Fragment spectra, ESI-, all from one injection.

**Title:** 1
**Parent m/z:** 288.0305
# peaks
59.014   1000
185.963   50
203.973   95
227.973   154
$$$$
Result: Formula candidates: C11H12Cl2N3O2-, score 0.34. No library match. The spectrum may be mixed. It comes off at 585 s. CE 30.

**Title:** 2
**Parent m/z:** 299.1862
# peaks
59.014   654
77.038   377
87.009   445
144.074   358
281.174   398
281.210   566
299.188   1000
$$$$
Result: Best ion formula, uncertain: C16H27O5-. The spectrum may be mixed. It comes off at 587 s. CE 30.

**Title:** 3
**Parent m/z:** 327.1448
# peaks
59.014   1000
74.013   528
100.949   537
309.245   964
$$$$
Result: Composition C16H23O7-; not identified further. A better scan would help confirm this. The spectrum may be mixed. It comes off at 587 s. CE 30.

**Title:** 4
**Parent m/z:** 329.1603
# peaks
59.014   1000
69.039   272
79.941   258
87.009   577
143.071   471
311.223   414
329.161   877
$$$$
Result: Best ion formula, uncertain: C16H25O7-. A better scan would help confirm this. (p = 0.89) The spectrum may be mixed. It comes off at 586 s. CE 30.
Peaks: 329.161: C16H25O7- precursor; 143.071: C7H11O3-; 87.009: C3H3O3-; 59.014: C2H3O2-

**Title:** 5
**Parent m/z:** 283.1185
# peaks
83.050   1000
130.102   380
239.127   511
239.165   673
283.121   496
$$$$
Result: Composition C14H19O6-; not identified further. A better scan would help confirm this. The spectrum may be mixed. It comes off at 585 s. CE 30.

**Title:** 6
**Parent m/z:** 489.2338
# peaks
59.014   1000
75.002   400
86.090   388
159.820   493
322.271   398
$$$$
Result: Best ion formula, uncertain: C23H37O11-. A better scan would help confirm this. Much of the strong signal is not assigned to this ion. The spectrum may be mixed. It comes off at 586 s. CE 30.

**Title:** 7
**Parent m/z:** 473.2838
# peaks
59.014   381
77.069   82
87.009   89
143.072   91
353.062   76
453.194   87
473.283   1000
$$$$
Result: Formula: undetermined. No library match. The spectrum may be mixed. It comes off at 586 s. CE 30.

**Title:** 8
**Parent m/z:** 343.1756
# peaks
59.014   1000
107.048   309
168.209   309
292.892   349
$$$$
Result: Best ion formula, uncertain: C17H27O7-. (p = 0.77) The spectrum may be mixed. It comes off at 584 s. CE 30.
Peaks: 59.014: C2H3O2-

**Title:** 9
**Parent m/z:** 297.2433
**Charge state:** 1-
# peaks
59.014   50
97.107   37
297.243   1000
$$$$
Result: Best ion formula, uncertain: C18H33O3-. A better scan would help confirm this. (p = 0.89). It comes off at 586 s. CE 30.
Peaks: 297.243: C18H33O3- precursor; 59.014: C2H3O2-

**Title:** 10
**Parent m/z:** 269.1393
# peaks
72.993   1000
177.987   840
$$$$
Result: Best ion formula, uncertain: C14H21O5-. A better scan would help confirm this. (p = 0.83) The spectrum may be mixed. It comes off at 585 s. CE 30.
Peaks: 72.993: C2HO3-

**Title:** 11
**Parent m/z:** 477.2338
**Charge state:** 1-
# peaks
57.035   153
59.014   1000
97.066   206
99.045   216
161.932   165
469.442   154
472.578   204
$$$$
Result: Best ion formula, uncertain: C22H37O11-. (p = 0.57). It comes off at 584 s. CE 30.
Peaks: 99.045: C5H7O2-; 97.066: C6H9O-; 59.014: C2H3O2-; 57.035: C3H5O-

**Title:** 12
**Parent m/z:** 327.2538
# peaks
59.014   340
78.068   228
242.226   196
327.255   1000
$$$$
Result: Best ion formula, uncertain: C19H35O4-. The spectrum may be mixed. It comes off at 584 s. CE 30.

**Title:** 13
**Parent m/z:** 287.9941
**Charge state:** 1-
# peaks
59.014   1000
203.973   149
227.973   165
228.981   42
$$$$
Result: Losses from the precursor: C2H4O2 to 227.973. Formula candidates: C8H8N3O5P2-, score 0.72; C6H11NO8PS-, score 0.23. The first would be C8H9N3O5P2 as [M-H]-. Under C8H8N3O5P2-: main product ions: 227.973 C6H4N3O3P2-, 203.973 C4H4N3O3P2-, 59.014 C2H3O2-. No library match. It comes off at 586 s. CE 30.

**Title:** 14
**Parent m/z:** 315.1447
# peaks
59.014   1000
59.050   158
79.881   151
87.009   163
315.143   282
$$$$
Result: Best ion formula, uncertain: C15H23O7-. (p = 0.57). It comes off at 586 s. CE 30.
Peaks: 315.143: C15H23O7- precursor; 87.009: C3H3O3-; 59.050: C3H7O-; 59.014: C2H3O2-

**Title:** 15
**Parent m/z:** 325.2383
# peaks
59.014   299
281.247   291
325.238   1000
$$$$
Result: Best ion formula, uncertain: C19H33O4-. A better scan would help confirm this. (p = 0.83) The spectrum may be mixed. It comes off at 586 s. CE 30.
Peaks: 325.238: C19H33O4- precursor; 59.014: C2H3O2-

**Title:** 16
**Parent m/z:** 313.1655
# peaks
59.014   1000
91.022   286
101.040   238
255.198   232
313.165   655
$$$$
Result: Best ion formula, uncertain: C16H25O6-. A better scan would help confirm this. (p = 0.85) The spectrum may be mixed. It comes off at 587 s. CE 30.
Peaks: 313.165: C16H25O6- precursor; 101.040: C8H5-; 59.014: C2H3O2-

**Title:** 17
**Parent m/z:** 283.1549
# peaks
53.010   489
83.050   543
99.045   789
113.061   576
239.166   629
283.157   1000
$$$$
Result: Best ion formula, uncertain: C15H23O5-. (p = 0.55) The spectrum may be mixed. It comes off at 584 s. CE 30.
Ranked candidates for C15H24O5 [M-H]-: Dihydroartemisinin, CC1CCC2C(C)C(O)OC3OC4(C)CCC1C32OO4 0.19; something else 0.81
Peaks: 283.157: C15H23O5- precursor; 239.166: C14H23O3- (CO2 lost); 113.061: C6H9O2-; 99.045: C5H7O2-; 83.050: C5H7O-

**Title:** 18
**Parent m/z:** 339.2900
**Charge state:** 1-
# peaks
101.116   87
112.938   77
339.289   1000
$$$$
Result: Best ion formula, uncertain: C21H39O3-. A better scan would help confirm this. The spectrum may be mixed. It comes off at 587 s. CE 30.

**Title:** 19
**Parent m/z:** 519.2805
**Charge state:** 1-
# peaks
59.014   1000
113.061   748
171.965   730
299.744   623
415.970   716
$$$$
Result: Best ion formula, uncertain: C25H43O11-. A better scan would help confirm this. (p = 0.71). It comes off at 584 s. CE 30.
Peaks: 113.061: C6H9O2-; 59.014: C2H3O2-

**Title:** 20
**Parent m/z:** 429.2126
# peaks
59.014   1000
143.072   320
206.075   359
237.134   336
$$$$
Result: Best ion formula, uncertain: C21H33O9-. A better scan would help confirm this. (p = 0.79) The spectrum may be mixed. It comes off at 584 s. CE 30.
Peaks: 237.134: C10H21O6-; 143.072: C7H11O3-; 59.014: C2H3O2-

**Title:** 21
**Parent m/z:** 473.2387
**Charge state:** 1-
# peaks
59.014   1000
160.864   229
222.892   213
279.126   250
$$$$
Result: Best ion formula, uncertain: C23H37O10-. A better scan would help confirm this. (p = 0.72) The spectrum may be mixed. It comes off at 584 s. CE 30.
Peaks: 59.014: C2H3O2-

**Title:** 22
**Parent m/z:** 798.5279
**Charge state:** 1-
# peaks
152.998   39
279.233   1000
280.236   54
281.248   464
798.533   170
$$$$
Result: Best ion formula, uncertain: C43H77NO10P-. (p = 0.71). It comes off at 586 s. CE 30.
Peaks: 798.533: C43H77NO10P- precursor; 281.248: C18H33O2-; 279.233: C18H31O2-

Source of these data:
Source: Caenorhabditis elegans
Instrument: Thermo Orbitrap ID-X Tribrid
Medium: NGM plates with OP50, 51 mM NaCl
Material: whole worms (day 1 adults)
Method: negative mode lipidomics, C18
Genotype: wild type
Time: day 1 adult
This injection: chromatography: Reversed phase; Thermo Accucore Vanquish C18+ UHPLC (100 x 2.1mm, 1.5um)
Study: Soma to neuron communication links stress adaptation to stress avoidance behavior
